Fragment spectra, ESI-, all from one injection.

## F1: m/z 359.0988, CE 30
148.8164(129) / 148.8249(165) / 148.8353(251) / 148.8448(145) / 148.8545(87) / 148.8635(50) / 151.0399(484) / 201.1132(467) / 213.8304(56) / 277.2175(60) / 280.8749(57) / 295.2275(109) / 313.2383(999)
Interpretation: C15H19O10-; most likely C14H18O8 as [M+HCOO]-. No structure assigned. Much of the strong signal is not assigned to this ion. RT 89 s.

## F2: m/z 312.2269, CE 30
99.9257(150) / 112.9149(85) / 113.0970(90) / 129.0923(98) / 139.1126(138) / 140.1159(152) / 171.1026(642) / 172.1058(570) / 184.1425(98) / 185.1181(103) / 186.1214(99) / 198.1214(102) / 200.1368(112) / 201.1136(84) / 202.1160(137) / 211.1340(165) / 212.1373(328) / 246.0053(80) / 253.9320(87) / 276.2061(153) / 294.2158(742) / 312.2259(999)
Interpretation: Composition C18H31O4-; not identified further. What was isolated is the M+1 isotope of that ion. RT 89 s.

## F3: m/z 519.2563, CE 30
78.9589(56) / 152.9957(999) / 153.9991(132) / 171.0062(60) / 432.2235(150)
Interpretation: Probably LPS 18:3, C24H42NO9P, as [M-H]-. What was isolated is the M+1 isotope of that ion. Confidence 0.89. RT 90 s.

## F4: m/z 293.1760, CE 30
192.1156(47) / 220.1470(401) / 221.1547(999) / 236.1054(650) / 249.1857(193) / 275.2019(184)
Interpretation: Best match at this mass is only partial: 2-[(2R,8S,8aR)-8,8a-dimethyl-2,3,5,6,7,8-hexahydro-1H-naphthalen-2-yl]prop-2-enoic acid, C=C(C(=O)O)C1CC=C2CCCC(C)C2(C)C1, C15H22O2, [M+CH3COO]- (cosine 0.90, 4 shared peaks). Ranked ion formulas (unconfirmed): C17H25O4- 0.88. Under C17H25O4-: peaks explained: 249.1857 C16H25O2-, 221.1547 C14H21O2-. The spectrum may be mixed. RT 90 s.

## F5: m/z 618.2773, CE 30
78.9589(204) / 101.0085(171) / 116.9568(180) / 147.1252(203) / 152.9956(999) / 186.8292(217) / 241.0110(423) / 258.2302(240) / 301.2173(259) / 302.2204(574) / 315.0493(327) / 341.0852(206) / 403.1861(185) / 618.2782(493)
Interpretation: Composition C29H46O12P-; not identified further. What was isolated is the M+1 isotope of that ion. Confidence 0.93. RT 90 s.

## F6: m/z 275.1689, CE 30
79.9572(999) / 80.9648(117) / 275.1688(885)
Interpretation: Ion formula probably C14H27O3S-. Confidence 0.62. RT 90 s.
Annotated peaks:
  80.9648 HO3S-
  275.1688 C14H27O3S- precursor

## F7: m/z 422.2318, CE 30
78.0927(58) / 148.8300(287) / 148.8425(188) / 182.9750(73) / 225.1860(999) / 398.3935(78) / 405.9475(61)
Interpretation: Tentatively the lipid LPE 14:1 (C19H38NO7P, [M-H]-). RT 91 s.

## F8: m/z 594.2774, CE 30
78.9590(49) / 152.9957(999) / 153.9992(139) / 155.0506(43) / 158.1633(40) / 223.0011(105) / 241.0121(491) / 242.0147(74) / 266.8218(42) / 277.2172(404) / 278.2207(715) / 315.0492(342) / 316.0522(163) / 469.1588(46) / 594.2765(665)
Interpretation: Composition C27H46O12P-; not identified further. Likely class: Glycerophospholipids. What was isolated is the M+1 isotope of that ion. Confidence 0.96. RT 91 s.

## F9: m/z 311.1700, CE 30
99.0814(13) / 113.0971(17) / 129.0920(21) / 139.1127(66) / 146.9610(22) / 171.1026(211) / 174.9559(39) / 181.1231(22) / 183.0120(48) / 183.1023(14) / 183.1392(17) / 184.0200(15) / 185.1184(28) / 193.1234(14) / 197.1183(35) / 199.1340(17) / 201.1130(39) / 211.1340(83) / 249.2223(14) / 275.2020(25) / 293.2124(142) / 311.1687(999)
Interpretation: Ion formula probably C17H27O3S-. Confidence 0.77. The spectrum may be mixed. RT 92 s.
Annotated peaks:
  99.0814 C6H11O-
  113.0971 C7H13O-
  129.0920 C7H13O2-
  139.1127 C9H15O-
  171.1026 C9H15O3-
  181.1231 C11H17O2-
  183.0120 C8H7O3S-
  183.1023 C10H15O3-
  183.1392 C11H19O2-
  185.1184 C10H17O3-
  193.1234 C12H17O2-
  197.1183 C11H17O3-
  199.1340 C11H19O3-
  211.1340 C12H19O3-
  311.1687 C17H27O3S- precursor

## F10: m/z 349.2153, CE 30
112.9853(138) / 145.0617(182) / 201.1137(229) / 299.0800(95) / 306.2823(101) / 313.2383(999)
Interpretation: Tentatively the lipid FA 18:1;O2 (C18H34O4, [M+Cl]-). Confidence 0.64. RT 92 s.
Annotated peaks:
  201.1137 C10H17O4-
  313.2383 C18H33O4- (HCl lost)

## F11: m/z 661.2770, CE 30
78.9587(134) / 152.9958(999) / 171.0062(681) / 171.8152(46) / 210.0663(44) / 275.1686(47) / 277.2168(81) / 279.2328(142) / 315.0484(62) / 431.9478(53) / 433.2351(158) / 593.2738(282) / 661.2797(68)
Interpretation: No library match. Ranked ion formulas (unconfirmed): C27H51O14P2- 0.50. RT 92 s.

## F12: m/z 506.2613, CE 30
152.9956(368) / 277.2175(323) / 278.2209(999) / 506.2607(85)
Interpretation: Composition C24H42O9P-; not identified further. What was isolated is the M+1 isotope of that ion. RT 92 s.

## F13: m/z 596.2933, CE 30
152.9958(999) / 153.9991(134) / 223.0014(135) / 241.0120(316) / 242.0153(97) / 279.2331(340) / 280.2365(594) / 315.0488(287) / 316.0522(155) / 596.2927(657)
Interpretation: Composition C27H48O12P-; not identified further. Likely class: Glycerophospholipids. What was isolated is the M+1 isotope of that ion. Confidence 0.98. RT 93 s.

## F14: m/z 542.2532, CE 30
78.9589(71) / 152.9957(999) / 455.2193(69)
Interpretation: Probably LPS 18:2, C24H44NO9P, as [M+Na-2H]-. Another ion of the same compound would help confirm this. Confidence 0.85. RT 93 s.
Annotated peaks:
  78.9589 O3P-

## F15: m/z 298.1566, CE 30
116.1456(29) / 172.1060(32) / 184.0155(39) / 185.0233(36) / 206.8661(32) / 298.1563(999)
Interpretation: Composition C16H25O3S-; not identified further. What was isolated is the M+1 isotope of that ion. RT 94 s.

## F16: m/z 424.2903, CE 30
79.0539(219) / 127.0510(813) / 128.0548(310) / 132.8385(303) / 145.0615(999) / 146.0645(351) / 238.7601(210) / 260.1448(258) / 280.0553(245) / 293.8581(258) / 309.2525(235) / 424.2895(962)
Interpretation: Composition C23H39N2O5-; not identified further. What was isolated is the M+1 isotope of that ion. RT 94 s.

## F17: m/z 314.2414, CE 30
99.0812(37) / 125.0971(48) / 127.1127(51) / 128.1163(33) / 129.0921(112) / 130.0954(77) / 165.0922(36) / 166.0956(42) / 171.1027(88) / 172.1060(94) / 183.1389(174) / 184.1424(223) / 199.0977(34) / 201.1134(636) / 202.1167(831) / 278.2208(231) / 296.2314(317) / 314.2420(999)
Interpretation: Composition C18H33O4-; not identified further. What was isolated is the M+1 isotope of that ion. RT 95 s.

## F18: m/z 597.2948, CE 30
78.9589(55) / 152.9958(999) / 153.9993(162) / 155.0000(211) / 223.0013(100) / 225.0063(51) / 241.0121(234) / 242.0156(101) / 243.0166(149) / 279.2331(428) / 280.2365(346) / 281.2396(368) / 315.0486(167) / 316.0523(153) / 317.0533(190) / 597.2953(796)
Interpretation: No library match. No formula scored well. RT 95 s.

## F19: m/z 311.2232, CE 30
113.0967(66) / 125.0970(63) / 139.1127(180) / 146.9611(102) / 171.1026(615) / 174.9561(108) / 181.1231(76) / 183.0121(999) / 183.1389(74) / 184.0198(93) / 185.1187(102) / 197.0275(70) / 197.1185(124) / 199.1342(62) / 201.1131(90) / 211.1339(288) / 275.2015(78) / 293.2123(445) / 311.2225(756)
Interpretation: Composition C18H31O4-; not identified further. Possibly formed in the source. Confidence 1.00. The spectrum may be mixed. RT 95 s.
Annotated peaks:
  113.0967 C7H13O-
  125.0970 C8H13O-
  139.1127 C9H15O-
  171.1026 C9H15O3-
  181.1231 C11H17O2-
  183.1389 C11H19O2-
  185.1187 C10H17O3-
  197.1185 C11H17O3-
  199.1342 C11H19O3-
  201.1131 C10H17O4-
  211.1339 C12H19O3-
  275.2015 C18H27O2- (2 H2O lost)
  293.2123 C18H29O3- (H2O lost)
  311.2225 C18H31O4- precursor

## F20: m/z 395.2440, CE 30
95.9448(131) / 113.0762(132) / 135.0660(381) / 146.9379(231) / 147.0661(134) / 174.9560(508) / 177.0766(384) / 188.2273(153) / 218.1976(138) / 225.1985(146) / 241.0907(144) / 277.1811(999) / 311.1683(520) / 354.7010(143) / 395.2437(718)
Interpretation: Tentatively CC(C)(C)c1cc(CCC(=O)OCC(CO)(CO)CO)cc(C(C)(C)C)c1O or a related isomer (C22H36O6, [M-H]-). RT 95 s.

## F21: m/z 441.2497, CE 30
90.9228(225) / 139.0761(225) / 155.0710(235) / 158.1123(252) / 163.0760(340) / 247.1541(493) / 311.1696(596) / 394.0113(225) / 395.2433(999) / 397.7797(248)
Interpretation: Ion formula probably C23H37O8-. Confidence 0.81. RT 95 s.
Annotated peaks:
  139.0761 C8H11O2-
  155.0710 C8H11O3-
  163.0760 C10H11O2-
  247.1541 C12H23O5-
  311.1696 C13H27O8-
  395.2433 C22H35O6- (CH2O2 lost)

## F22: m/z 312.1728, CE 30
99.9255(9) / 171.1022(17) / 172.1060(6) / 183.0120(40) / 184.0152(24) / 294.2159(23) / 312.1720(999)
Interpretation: Ion formula probably C17H27O3S-. What was isolated is the M+1 isotope of that ion. RT 96 s.

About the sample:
Organism: Helicoverpa armigera
Acquired on: Thermo Fusion Tribrid Orbitrap
Study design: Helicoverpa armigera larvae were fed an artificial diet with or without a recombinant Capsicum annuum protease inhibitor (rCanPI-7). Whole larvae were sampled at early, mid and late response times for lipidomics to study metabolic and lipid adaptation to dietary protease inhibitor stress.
Run details: material: whole larvae; time: late response (48 h); treatment: artificial diet with rCanPI-7 protease inhibitor; method: negative mode; medium: artificial diet
Study: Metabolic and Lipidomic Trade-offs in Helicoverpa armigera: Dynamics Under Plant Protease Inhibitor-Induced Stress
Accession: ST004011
